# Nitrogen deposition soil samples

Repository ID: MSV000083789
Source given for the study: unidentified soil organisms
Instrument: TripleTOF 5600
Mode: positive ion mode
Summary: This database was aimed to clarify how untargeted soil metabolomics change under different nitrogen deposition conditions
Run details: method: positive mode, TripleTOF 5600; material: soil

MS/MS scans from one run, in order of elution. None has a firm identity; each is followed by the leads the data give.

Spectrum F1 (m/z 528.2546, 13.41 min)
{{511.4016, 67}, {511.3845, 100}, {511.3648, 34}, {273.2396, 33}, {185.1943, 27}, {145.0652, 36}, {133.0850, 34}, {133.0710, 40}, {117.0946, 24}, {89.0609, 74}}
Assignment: Low-mass fragments fit 89.0609 C4H9O2+. Possible markers: 89.0609 (polyethylene glycol unit).

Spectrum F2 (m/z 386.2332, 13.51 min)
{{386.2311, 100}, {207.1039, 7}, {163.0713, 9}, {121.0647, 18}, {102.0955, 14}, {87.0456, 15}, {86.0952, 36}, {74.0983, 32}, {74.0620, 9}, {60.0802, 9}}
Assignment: Low-mass fragments fit 86.0952 C5H12N+, 60.0802 C3H10N+. Possible markers: 86.0952 (leucine or isoleucine immonium).

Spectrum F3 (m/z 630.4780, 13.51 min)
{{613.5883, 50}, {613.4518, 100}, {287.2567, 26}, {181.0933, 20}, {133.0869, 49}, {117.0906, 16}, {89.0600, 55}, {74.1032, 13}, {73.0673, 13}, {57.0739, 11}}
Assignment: Best ion formula, uncertain: C31H68NO11+. Likely class: Organooxygen compounds. Estimated probability 0.72.
Peak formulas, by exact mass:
- 89.0600: C4H9O2+
- 117.0906: C6H13O2+
- 133.0869: C6H13O3+
- 287.2567: C17H35O3+
- 613.4518: C31H65O11+ loss of NH3

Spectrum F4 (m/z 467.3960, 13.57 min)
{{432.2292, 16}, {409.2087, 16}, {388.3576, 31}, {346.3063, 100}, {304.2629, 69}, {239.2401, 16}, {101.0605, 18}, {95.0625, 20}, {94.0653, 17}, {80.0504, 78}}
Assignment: Tentative formulas, best first: C26H51N4O3+ 0.12. Low-mass fragments fit 94.0653 C6H8N+, 80.0504 C5H6N+.

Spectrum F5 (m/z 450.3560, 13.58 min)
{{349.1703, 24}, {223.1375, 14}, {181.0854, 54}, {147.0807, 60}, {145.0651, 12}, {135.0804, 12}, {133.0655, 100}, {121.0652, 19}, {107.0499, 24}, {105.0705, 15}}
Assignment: Best ion formula, uncertain: C27H48NO4+. Estimated probability 0.53.
Peak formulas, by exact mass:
- 105.0705: C8H9+
- 107.0499: C7H7O+
- 121.0652: C8H9O+
- 133.0655: C9H9O+
- 135.0804: C9H11O+
- 145.0651: C10H9O+
- 147.0807: C10H11O+
- 181.0854: C10H13O3+

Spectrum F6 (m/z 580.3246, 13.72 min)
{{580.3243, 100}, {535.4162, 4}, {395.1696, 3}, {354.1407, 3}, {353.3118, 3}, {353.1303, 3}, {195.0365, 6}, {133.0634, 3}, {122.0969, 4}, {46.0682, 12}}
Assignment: Low-mass fragments fit 122.0969 C8H12N+.

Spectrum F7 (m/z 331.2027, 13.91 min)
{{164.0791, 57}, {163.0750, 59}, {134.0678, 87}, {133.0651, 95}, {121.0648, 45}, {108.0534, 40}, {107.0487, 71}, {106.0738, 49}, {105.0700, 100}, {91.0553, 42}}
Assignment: Low-mass fragments fit 105.0700 C8H9+.

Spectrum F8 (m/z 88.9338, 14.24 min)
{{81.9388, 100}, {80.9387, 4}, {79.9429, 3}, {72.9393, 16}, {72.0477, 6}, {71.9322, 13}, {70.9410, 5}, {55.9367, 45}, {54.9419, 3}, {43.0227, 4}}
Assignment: Likely inorganic or metal-containing ion. Estimated probability 0.80.

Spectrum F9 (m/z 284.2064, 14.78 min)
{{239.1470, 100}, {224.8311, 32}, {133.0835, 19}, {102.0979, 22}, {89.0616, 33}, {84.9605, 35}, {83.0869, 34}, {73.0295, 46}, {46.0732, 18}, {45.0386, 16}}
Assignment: Losses from the precursor: C2H7N to 239.1470. Low-mass fragments fit 83.0869 C6H11+, 73.0295 C3H5O2+.
